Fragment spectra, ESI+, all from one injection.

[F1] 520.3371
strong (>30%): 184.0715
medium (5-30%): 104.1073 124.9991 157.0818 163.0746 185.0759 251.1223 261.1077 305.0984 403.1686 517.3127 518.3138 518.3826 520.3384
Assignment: A weak lead: LPC 18:2, C26H50NO7P, [M+H]+. Confidence 0.51. Eluted at 372 s.
Fragment ions: m/z 104.1073 C5H14NO+ | m/z 124.9991 C2H6O4P+ | m/z 163.0746 C10H11O2+ | m/z 184.0715 C5H15NO4P+ | m/z 261.1077 C8H22O7P+ | m/z 520.3384 C26H51NO7P+ precursor

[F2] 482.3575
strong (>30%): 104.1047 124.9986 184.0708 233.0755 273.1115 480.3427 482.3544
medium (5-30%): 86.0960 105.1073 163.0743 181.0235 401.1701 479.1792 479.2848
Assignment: Likely the lipid LPC O-16:0 (C24H52NO6P, [M+H]+). A better scan would help confirm this. Confidence 0.74. Eluted at 393 s.
Fragment ions: m/z 86.0960 C5H12N+ | m/z 104.1047 C5H14NO+ | m/z 124.9986 C2H6O4P+ | m/z 163.0743 C10H11O2+ | m/z 181.0235 C5H10O5P+ | m/z 184.0708 C5H15NO4P+ | m/z 482.3544 C24H53NO6P+ precursor

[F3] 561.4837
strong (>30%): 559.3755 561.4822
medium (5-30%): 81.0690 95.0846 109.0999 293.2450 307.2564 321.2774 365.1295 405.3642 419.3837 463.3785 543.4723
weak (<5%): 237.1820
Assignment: Best ion formula, uncertain: C36H65O4+. A better scan would help confirm this. Eluted at 398 s.

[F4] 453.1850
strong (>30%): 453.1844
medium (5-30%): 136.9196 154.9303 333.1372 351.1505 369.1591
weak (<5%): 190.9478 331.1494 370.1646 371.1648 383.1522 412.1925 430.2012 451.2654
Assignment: Best ion formula, uncertain: C24H30NaO7+. A better scan would help confirm this. Eluted at 396 s.

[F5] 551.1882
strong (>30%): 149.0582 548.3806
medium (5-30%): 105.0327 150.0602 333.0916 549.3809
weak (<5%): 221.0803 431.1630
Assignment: Likely formula C30H30O10 ([M+H]+, ion C30H31O10+). Confidence 0.82. Eluted at 396 s.
Fragment ions: m/z 105.0327 C7H5O+ | m/z 149.0582 C9H9O2+ | m/z 221.0803 C12H13O4+ | m/z 333.0916 C17H17O7+ | m/z 431.1630 C23H27O8+
Possible structures for C30H30O10 [M+H]+ (probability): O=C(OCCOCCOC(=O)c1ccccc1C(=O)OCCOCCOC(=O)c1ccccc1)c1ccccc1 (in silico) 19% | not listed 81%

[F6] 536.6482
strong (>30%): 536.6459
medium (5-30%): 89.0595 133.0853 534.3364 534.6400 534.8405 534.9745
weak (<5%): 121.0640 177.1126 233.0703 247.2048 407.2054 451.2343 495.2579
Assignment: Reads as inorganic or metal-containing ion. A better scan would help confirm this. Confidence 0.64. Eluted at 406 s.

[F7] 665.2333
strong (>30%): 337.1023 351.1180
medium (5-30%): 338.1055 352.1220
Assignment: Formula candidates: C28H41O18+ (96% of fragment height). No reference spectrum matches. Eluted at 377 s.

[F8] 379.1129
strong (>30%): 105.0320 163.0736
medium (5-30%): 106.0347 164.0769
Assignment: Likely formula C20H20O6 ([M+Na]+, ion C20H20NaO6+). A better scan would help confirm this. Confidence 0.74. Eluted at 394 s.

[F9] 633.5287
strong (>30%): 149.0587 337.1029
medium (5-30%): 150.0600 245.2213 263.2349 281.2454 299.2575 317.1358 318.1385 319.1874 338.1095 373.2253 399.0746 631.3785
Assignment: Best ion formula, uncertain: C36H73O8+. A better scan would help confirm this. Eluted at 361 s.

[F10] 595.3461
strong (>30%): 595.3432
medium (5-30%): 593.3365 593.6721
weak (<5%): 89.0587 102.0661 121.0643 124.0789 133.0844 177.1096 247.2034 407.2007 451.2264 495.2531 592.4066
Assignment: Small ions: 89.0587 C4H9O2+. No confident formula. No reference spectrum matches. Eluted at 405 s.

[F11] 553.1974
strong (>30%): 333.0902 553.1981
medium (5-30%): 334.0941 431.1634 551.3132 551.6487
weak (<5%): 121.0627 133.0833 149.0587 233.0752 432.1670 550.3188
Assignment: Best ion formula, uncertain: C30H31O10+. The selected precursor is its M+2 isotope peak. Eluted at 401 s.

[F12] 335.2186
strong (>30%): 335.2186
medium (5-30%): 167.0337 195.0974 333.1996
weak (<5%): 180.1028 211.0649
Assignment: Best ion formula, uncertain: C18H32NaO4+. A better scan would help confirm this. Eluted at 346 s.

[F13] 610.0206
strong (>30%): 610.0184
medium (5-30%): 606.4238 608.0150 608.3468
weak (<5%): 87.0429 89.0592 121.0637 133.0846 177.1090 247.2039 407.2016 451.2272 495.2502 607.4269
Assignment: Small ions: 89.0592 C4H9O2+, 87.0429 C4H7O2+. No confident formula. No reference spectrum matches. Eluted at 405 s.

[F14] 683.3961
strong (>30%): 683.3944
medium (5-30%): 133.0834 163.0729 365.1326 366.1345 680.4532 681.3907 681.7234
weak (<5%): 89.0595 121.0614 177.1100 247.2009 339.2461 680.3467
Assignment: Small ions: 89.0595 C4H9O2+. No confident formula. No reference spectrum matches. Eluted at 402 s.

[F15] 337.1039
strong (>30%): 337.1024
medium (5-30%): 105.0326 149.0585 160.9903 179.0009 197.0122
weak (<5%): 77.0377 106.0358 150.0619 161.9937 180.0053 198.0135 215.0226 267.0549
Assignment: [M+Na]+ of C18H18O5, probably Diethylene glycol dibenzoate, O=C(OCCOCCOC(=O)c1ccccc1)c1ccccc1. Likely class: Benzene and substituted derivatives. Confidence 0.87. Eluted at 357 s.
Fragment ions: m/z 105.0326 C7H5O+ benzoyl | m/z 149.0585 C9H9O2+ | m/z 337.1024 C18H18NaO5+ precursor
Possible structures for C18H18O5 [M+Na]+ (probability): Diethylene glycol dibenzoate, O=C(OCCOCCOC(=O)c1ccccc1)c1ccccc1 87% | not listed 13%

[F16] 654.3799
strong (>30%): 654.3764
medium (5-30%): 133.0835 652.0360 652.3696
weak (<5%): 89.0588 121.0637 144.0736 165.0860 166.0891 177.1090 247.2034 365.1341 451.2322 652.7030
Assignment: Small ions: 89.0588 C4H9O2+. No confident formula. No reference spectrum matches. Eluted at 402 s.

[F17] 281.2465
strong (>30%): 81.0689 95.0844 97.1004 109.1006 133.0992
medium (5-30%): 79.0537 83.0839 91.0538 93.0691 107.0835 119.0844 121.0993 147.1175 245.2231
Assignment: Best ion formula, uncertain: C18H33O2+. A better scan would help confirm this. Confidence 0.86. Eluted at 360 s.
Fragment ions: m/z 79.0537 C6H7+ | m/z 81.0689 C6H9+ | m/z 83.0839 C6H11+ | m/z 91.0538 C7H7+ | m/z 93.0691 C7H9+ | m/z 95.0844 C7H11+ | m/z 97.1004 C7H13+ | m/z 107.0835 C8H11+ | m/z 109.1006 C8H13+ | m/z 119.0844 C9H11+ | m/z 121.0993 C9H13+ | m/z 133.0992 C10H13+ | m/z 147.1175 C11H15+ | m/z 245.2231 C18H29+

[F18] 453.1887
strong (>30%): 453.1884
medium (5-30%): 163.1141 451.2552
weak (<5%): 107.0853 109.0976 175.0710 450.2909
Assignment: Composition C24H30NaO7+; not identified further. Another ion of the same compound would help confirm this. Eluted at 348 s.

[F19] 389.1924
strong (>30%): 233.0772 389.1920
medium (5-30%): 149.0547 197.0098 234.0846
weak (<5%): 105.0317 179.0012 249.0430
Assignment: Best ion formula, uncertain: C20H30NaO6+. A better scan would help confirm this. Confidence 0.72. Eluted at 361 s.
Fragment ions: m/z 149.0547 C7H10NaO2+ | m/z 389.1920 C20H30NaO6+ precursor

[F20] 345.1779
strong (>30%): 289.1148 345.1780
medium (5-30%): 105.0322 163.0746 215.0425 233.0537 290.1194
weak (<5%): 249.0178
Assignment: Likely formula C15H31O5P ([M+Na]+, ion C15H31NaO5P+). Confidence 0.78. Eluted at 382 s.
Fragment ions: m/z 163.0746 C10H11O2+ | m/z 215.0425 C7H13NaO4P+ | m/z 233.0537 C7H15NaO5P+ | m/z 289.1148 C11H23NaO5P+ | m/z 345.1780 C15H31NaO5P+ precursor
Possible structures for C15H31O5P [M+Na]+ (probability): butyl 3-dibutoxyphosphorylpropanoate, CCCCOC(=O)CCP(=O)(OCCCC)OCCCC 46% | butyl 2-dibutoxyphosphorylpropanoate, CCCCOC(=O)C(C)P(=O)(OCCCC)OCCCC 7% | not listed 47%

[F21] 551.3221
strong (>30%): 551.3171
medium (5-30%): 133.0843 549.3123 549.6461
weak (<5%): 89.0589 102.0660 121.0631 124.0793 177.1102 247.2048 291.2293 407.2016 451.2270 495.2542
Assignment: Precursor loses C4H8 to 495.2542. Small ions: 89.0589 C4H9O2+. No confident formula. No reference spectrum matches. Eluted at 406 s.

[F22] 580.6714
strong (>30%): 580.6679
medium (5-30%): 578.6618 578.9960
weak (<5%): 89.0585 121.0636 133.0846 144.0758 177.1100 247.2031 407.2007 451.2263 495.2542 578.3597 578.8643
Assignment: Small ions: 89.0585 C4H9O2+. No confident formula. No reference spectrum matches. Eluted at 405 s.

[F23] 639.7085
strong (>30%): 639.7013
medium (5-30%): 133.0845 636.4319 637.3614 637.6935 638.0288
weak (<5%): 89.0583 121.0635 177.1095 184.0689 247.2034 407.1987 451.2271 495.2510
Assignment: Small ions: 89.0583 C4H9O2+. No confident formula. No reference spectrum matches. Eluted at 403 s.

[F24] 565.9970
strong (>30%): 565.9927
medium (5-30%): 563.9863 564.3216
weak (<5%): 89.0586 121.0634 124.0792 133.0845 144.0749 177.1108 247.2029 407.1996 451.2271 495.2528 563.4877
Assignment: Small ions: 89.0586 C4H9O2+. No confident formula. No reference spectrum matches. Eluted at 405 s.

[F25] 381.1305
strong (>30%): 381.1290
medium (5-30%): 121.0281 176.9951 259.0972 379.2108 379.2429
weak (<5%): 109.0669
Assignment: Best ion formula, uncertain: C20H22NaO6+. A better scan would help confirm this. Confidence 0.72. Eluted at 346 s.
Fragment ions: m/z 121.0281 C7H5O2+ | m/z 259.0972 C15H15O4+ | m/z 381.1290 C20H22NaO6+ precursor

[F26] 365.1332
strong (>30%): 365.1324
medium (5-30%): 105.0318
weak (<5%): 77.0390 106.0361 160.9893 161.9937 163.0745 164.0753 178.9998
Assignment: [M+Na]+ of C20H22O5; best candidate, uncertain: Di(propylene glycol) dibenzoate, CC(COCC(C)OC(=O)c1ccccc1)OC(=O)c1ccccc1. Likely class: Benzene and substituted derivatives. Another ion of the same compound would help confirm this. Confidence 0.55. Eluted at 390 s.
Fragment ions: m/z 77.0390 C6H5+ | m/z 163.0745 C10H11O2+ | m/z 365.1324 C20H22NaO5+ precursor

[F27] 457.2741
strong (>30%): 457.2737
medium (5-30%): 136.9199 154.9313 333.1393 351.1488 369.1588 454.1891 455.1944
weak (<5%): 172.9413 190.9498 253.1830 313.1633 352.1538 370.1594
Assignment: Best ion formula, uncertain: C22H42NaO8+. A better scan would help confirm this. Eluted at 395 s.

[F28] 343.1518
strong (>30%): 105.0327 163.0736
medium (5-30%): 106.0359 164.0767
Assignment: [M+H]+ of C20H22O5; best candidate, uncertain: Di(propylene glycol) dibenzoate, CC(COCC(C)OC(=O)c1ccccc1)OC(=O)c1ccccc1. Confidence 0.60. Eluted at 392 s.
Fragment ions: m/z 105.0327 C7H5O+ | m/z 163.0736 C10H11O2+
Possible structures for C20H22O5 [M+H]+ (probability): Di(propylene glycol) dibenzoate, CC(COCC(C)OC(=O)c1ccccc1)OC(=O)c1ccccc1 60% | 2-(2-benzoyloxypropoxy)propyl benzoate, CC(COC(=O)c1ccccc1)OCC(C)OC(=O)c1ccccc1 11% | 3-(3-benzoyloxypropoxy)propyl benzoate, O=C(OCCCOCCCOC(=O)c1ccccc1)c1ccccc1 10% | 2-(1-benzoyloxypropan-2-yloxy)propyl benzoate, CC(COC(=O)c1ccccc1)OC(C)COC(=O)c1ccccc1 9% | not listed 10%

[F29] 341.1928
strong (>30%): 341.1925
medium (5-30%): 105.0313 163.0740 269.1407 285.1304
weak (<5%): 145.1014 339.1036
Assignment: Precursor loses C4H8 to 285.1304. Formula candidates: C18H29O6+ (75% of fragment height). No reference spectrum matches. Eluted at 350 s.

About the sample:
Species: Homo sapiens
Acquired on: maXis
Method: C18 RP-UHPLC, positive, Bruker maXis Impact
Material: rectal swab
Treatment: after probiotic supplement
Clinical group: pregnant
Title: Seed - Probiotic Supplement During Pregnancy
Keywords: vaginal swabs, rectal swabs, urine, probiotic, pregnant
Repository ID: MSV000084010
